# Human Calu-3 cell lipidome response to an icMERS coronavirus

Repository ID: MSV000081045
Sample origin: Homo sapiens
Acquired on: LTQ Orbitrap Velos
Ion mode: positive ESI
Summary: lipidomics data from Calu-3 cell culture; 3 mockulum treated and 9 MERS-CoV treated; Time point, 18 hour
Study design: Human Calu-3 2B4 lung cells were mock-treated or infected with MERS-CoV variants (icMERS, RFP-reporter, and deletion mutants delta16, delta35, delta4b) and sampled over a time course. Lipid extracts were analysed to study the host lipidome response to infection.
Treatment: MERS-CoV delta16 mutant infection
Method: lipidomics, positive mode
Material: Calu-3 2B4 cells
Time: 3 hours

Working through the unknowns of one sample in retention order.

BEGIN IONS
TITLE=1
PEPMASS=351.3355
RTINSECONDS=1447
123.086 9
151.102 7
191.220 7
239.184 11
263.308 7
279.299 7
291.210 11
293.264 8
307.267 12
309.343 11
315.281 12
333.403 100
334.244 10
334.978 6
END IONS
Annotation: Ion formula probably C22H43N2O+. A better scan would help confirm this.

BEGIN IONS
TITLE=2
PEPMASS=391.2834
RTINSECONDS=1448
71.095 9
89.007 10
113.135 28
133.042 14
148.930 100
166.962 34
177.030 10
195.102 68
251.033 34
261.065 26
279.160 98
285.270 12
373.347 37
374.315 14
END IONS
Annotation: Ion formula probably C24H39O4+. Some main peaks are unassigned, so the spectrum may be mixed.

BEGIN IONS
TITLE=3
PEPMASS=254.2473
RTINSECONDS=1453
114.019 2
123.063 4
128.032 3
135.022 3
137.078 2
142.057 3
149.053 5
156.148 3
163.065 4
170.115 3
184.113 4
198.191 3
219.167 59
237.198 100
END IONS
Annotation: Composition C16H32NO+; not identified further. A better scan would help confirm this. Some main peaks are unassigned, so the spectrum may be mixed.

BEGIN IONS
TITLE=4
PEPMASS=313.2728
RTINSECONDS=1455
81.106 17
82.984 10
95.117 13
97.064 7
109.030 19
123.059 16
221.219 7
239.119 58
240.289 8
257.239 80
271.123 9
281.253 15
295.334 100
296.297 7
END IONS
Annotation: Composition C19H37O3+; not identified further. A better scan would help confirm this.

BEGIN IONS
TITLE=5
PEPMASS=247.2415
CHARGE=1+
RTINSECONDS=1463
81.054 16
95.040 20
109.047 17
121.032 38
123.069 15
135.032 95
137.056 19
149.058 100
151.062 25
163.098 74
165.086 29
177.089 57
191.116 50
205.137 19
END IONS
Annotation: Composition C18H31+; not identified further. A better scan would help confirm this. Some main peaks are unassigned, so the spectrum may be mixed.

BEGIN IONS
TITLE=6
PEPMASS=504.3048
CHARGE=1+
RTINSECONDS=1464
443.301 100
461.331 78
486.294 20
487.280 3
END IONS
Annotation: Mass differences fit H2O to 486.294. Likely the lipid LPE 18:0 (C23H48NO7P, [M+Na]+). A better scan would help confirm this. (p = 0.89)

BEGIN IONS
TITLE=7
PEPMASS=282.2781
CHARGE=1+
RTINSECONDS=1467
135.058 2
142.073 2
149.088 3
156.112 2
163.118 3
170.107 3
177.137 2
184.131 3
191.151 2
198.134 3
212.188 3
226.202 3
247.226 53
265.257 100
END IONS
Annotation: Composition C18H36NO+; not identified further. A better scan would help confirm this. Some main peaks are unassigned, so the spectrum may be mixed.

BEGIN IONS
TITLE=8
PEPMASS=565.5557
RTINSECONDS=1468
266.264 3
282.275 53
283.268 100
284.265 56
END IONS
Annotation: Ion formula probably C36H71N2O2+. What was isolated is the M+2 isotope of that ion.

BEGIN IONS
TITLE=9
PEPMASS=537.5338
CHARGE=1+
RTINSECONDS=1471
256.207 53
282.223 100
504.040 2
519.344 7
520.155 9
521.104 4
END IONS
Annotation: Ion formula probably C34H69N2O2+. A better scan would help confirm this.

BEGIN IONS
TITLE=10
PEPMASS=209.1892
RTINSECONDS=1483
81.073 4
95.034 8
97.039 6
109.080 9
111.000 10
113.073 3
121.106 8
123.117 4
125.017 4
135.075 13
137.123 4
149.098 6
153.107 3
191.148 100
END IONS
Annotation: Composition C14H25O+; not identified further. A better scan would help confirm this. Some main peaks are unassigned, so the spectrum may be mixed.

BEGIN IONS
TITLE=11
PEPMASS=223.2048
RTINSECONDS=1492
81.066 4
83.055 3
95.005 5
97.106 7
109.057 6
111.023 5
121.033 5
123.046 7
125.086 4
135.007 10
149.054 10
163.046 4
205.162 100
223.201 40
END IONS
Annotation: Ion formula probably C15H27O+. Some main peaks are unassigned, so the spectrum may be mixed.

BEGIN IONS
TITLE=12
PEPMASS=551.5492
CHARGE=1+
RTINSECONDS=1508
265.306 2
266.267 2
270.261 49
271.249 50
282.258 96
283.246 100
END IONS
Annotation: Composition C35H71N2O2+; not identified further. A better scan would help confirm this. Some main peaks are unassigned, so the spectrum may be mixed.

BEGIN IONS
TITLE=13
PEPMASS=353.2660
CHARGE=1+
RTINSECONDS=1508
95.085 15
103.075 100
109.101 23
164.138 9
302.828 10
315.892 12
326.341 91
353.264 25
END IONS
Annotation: Small ions: 109.101 C8H13+, 103.075 C5H11O2+, 95.085 C7H11+.

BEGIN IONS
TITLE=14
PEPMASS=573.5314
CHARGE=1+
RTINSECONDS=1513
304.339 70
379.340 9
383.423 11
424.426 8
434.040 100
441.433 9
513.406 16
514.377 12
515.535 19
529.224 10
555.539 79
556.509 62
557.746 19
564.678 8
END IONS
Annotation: Composition C35H70N2NaO2+; not identified further. This ion alone may not settle the call. Some main peaks are unassigned, so the spectrum may be mixed.

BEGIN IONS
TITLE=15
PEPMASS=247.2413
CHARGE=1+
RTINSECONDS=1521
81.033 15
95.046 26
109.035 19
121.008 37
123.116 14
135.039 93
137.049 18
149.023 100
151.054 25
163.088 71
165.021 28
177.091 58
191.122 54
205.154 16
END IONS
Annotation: Composition C18H31+; not identified further. A better scan would help confirm this. Some main peaks are unassigned, so the spectrum may be mixed.
